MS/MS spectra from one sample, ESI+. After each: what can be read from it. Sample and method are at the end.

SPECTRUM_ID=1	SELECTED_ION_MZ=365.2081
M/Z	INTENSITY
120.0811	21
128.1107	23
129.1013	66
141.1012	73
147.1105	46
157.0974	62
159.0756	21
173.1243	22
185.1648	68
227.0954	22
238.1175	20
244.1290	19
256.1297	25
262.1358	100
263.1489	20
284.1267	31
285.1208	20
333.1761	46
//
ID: Small ions: 120.0811 C8H10N+. Possible markers: 120.0811 (phenylalanine immonium). Retention time: 0.8 min.

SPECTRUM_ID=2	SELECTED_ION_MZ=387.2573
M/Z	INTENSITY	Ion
110.0709	11	C5H8N3+
123.0519	10
143.1174	100	C7H15N2O+
144.1197	14
171.1117	58	C8H15N2O2+
171.1524	22
189.0825	13
210.1160	11
217.1522	13
219.0922	17
224.9161	10
233.0836	11
249.9049	12
250.8949	12
280.3420	10
291.0864	11
309.0880	11
330.0947	13
//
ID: Tentative composition C18H35N4O5+. A better scan would help confirm this. Retention time: 2.8 min.

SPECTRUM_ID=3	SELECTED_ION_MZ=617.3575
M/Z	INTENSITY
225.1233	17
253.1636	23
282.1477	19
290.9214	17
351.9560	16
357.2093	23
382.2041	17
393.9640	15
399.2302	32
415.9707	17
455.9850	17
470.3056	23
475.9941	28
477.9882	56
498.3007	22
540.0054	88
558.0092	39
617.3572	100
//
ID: Tentative composition C26H49N8O9+. A better scan would help confirm this. Retention time: 3.2 min.

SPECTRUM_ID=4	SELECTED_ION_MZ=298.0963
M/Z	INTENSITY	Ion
103.0568	8	C5H11S+
119.0323	6
120.0784	7
136.0609	100	C5H6N5+
136.9325	6
137.0634	17
163.1224	7	C10H15N2+
166.9395	6
179.1216	7
196.0140	6
198.0338	6	C7H8N3O2S+
203.0221	7	C5H7N4O3S+ (C6H9N lost)
208.1040	6
227.1003	6
236.9799	6
257.2585	7
271.1899	7
296.1986	7
//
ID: Tentative composition C11H16N5O3S+. Retention time: 0.9 min.
Candidates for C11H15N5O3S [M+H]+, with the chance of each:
- 5'-methylthioadenosine, CSCC1OC(n2cnc3c(N)ncnc32)C(O)C1O (0.11)
- CSC1C(O)C(CO)OC1n1cnc2c(N)ncnc21 (0.04)
- none of these (0.85)

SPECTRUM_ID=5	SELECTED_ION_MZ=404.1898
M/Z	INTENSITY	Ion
130.0649	13	C9H8N+
132.0775	18	C4H10N3O2+
133.0610	10	C4H9N2O3+
144.0794	29	C10H10N+
159.0897	100
160.0924	21
161.9629	11
171.0584	12
187.0816	19	C6H11N4O3+
242.9050	10
245.0891	19	C8H13N4O5+
246.0935	11
249.1106	10	C14H17O4+
319.1844	15
341.1013	14
348.9941	9
359.2444	13
375.9622	10
//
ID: Tentative composition C19H26N5O5+. A better scan would help confirm this. Retention time: 2.0 min.

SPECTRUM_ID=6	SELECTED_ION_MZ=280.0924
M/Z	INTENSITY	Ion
104.1055	37	C5H14NO+
140.0779	6
146.9850	9	C4H4O4P+
150.0750	6
157.0668	7
158.9808	7
162.1135	26	C7H16NO3+
174.9648	6
178.0720	6
179.0929	6
193.0335	6
203.0567	6
215.0347	6
216.9594	7
221.0189	100	C5H11NaO6P+ (C3H9N lost)
222.0190	10
240.0050	6
272.9709	6
//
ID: Tentatively Glycero-3-phosphocholine, C[N+](C)(C)CCOP(=O)([O-])OCC(O)CO (C8H20NO6P, [M+Na]+). A better scan would help confirm this. Retention time: 0.3 min.
Candidates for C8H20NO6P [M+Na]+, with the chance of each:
- Glycero-3-phosphocholine, C[N+](C)(C)CCOP(=O)([O-])OCC(O)CO (0.53)
- beta-glycerylphosphocholine, C[N+](C)(C)CCOP(=O)([O-])OC(CO)CO (0.10)
- none of these (0.37)

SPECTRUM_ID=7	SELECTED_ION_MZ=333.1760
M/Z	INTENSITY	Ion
110.0693	21
127.0489	19	C5H7N2O2+
127.0882	26
129.0663	50	C5H9N2O2+
152.0701	100	C8H10NO2+
153.0683	20
170.0983	22
173.0916	25	C7H13N2O3+
181.0579	15
185.0838	23
186.1230	22	C8H16N3O2+
198.0762	57	C9H12NO4+
199.0790	20
209.0917	18	C10H13N2O3+
215.1025	50	C9H15N2O4+
232.1304	18
254.1171	16
270.1417	31
//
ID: Likely formula C13H24N4O6 ([M+H]+, ion C13H25N4O6+). A better scan would help confirm this. Retention time: 0.4 min.
Candidates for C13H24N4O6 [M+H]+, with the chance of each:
- Thr-Asn-Val, CC(C)C(NC(=O)C(CC(N)=O)NC(=O)C(N)C(C)O)C(=O)O (0.41)
- none of these (0.59)

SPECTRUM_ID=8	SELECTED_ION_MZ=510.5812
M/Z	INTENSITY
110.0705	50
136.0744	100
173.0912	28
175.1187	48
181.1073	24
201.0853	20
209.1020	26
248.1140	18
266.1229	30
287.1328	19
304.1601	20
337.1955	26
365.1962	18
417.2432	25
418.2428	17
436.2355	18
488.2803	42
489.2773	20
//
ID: No annotation. Retention time: 3.2 min.

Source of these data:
Sample origin: Homo sapiens
Mass spectrometer: maXis
Study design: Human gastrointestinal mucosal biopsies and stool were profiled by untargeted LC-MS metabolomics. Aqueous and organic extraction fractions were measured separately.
Method: aqueous extract, maXis
Material: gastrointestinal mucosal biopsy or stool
Project: Human dataset
